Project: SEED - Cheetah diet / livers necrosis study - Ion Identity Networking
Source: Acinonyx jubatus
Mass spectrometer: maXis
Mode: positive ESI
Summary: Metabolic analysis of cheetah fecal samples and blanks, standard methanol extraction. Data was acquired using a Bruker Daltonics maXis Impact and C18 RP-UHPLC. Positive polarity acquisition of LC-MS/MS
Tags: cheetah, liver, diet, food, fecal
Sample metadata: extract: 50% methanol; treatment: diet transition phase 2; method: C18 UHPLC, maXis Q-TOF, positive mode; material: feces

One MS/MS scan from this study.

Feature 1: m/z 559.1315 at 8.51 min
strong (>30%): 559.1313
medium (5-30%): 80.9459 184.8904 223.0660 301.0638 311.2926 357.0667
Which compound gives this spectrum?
Likely siloxane background ion. This scan alone may not settle the call.
